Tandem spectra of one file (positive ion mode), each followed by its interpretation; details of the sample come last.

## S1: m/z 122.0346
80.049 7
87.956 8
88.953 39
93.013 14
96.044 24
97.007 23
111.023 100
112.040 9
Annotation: No confident match or formula.

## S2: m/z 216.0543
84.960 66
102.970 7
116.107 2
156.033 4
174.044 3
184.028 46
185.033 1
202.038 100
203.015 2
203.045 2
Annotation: Probably not a sample metabolite as such: calcium adduct ion, CaC7H14NO4+.

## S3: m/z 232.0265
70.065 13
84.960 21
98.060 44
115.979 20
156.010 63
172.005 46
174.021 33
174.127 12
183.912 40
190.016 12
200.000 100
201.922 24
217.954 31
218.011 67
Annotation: Probably not a sample metabolite as such: iron adduct ion, FeC8H13N2ONa+.

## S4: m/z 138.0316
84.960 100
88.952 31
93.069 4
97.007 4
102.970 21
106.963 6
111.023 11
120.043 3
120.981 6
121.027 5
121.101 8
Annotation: Probably not a sample metabolite as such: calcium adduct ion, CaCH10N2O3+.

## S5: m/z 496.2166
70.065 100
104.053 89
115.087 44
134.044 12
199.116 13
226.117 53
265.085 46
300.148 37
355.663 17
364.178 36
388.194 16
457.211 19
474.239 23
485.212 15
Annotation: By mass alone: 115.087 C5H11N2O+, 70.065 C4H8N+.

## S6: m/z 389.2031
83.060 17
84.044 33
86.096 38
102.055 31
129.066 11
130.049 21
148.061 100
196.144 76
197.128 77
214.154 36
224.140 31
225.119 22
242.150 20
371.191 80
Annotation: Tentatively Gln-Leu-Glu, CC(C)CC(NC(=O)C(N)CCC(N)=O)C(=O)NC(CCC(=O)O)C(=O)O or a related isomer (C16H28N4O7, [M+H]+).
Possible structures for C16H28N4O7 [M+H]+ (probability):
Gln-Leu-Glu, CC(C)CC(NC(=O)C(N)CCC(N)=O)C(=O)NC(CCC(=O)O)C(=O)O (41%)
Gln-Ile-Glu, CCC(C)C(NC(=O)C(N)CCC(N)=O)C(=O)NC(CCC(=O)O)C(=O)O (4%)
none of these (55%)
Assigned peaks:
m/z 242.150 C11H20N3O3+ (C5H9NO4 lost)
m/z 225.119 C6H17N4O5+ (C10H12O2 lost)
m/z 224.140 C11H18N3O2+ (C5H11NO5 lost)
m/z 197.128 C10H17N2O2+ (C6H12N2O5 lost)
m/z 196.144 C10H18N3O+ (C6H11NO6 lost)
m/z 148.061 C5H10NO4+
m/z 130.049 C5H8NO3+
m/z 129.066 C5H9N2O2+
m/z 102.055 C4H8NO2+
m/z 86.096 C5H12N+
m/z 84.044 C4H6NO+
m/z 83.060 C4H7N2+

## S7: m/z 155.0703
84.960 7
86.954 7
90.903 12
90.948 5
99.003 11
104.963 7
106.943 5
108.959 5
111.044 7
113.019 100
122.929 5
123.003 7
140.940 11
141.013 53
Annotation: Best ion formula, uncertain: C8H11O3+. This spectrum alone may not be enough to confirm it. Much of the strong signal is not assigned to this ion.

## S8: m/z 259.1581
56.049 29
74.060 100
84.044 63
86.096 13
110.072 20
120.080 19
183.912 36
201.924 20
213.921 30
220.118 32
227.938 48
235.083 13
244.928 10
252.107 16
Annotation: By mass alone: 86.096 C5H12N+, 84.044 C4H6NO+, 74.060 C3H8NO+, 56.049 C3H6N+.

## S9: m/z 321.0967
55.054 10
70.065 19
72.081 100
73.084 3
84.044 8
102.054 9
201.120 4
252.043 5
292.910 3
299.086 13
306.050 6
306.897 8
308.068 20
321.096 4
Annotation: By mass alone: 102.054 C4H8NO2+, 84.044 C4H6NO+, 72.081 C4H10N+, 70.065 C4H8N+, 55.054 C4H7+.

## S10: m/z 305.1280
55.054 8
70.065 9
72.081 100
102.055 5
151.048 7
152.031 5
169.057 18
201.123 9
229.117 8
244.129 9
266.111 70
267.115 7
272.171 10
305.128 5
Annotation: By mass alone: 102.055 C4H8NO2+, 72.081 C4H10N+, 70.065 C4H8N+, 55.054 C4H7+.

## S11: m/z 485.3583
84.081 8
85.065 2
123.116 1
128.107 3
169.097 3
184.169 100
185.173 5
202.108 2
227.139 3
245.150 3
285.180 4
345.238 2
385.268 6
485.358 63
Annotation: Best ion formula, uncertain: C26H49N2O6+.
Possible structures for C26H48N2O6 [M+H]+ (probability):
CC1(C)CC(O)CC(C)(C)N1CCOC(=O)CCC(=O)OCCN1C(C)(C)CC(O)CC1(C)C (in silico) (16%)
none of these (84%)
Assigned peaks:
m/z 485.358 precursor
m/z 385.268 C20H37N2O5+ (C6H12O lost)
m/z 285.180 C14H25N2O4+
m/z 184.169 C11H22NO+
m/z 84.081 C5H10N+

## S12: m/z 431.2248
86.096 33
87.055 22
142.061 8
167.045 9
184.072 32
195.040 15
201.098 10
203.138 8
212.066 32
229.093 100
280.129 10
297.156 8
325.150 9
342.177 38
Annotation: By mass alone: 142.061 C5H8N3O2+, 87.055 C3H7N2O+, 86.096 C5H12N+. Tentative formulas, best first: C17H31N6O7+ 0.37.

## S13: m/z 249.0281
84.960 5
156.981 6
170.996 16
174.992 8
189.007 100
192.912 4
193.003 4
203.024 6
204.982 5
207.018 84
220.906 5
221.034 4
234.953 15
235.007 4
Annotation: Neutral losses: C2H2O to 207.018, C2H4O2 to 189.007. Tentative formulas, best first: C5H15O7P2+ 0.19; C6H9N4O5S+ 0.09.

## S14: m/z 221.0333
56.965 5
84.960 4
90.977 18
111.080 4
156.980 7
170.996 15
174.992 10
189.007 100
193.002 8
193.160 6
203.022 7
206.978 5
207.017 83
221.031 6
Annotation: Reads as metal adduct ion.

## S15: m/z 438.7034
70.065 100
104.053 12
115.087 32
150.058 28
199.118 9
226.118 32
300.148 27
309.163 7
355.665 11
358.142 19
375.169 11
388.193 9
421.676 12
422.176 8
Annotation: Neutral losses: NH3 to 421.676. By mass alone: 115.087 C5H11N2O+, 70.065 C4H8N+.
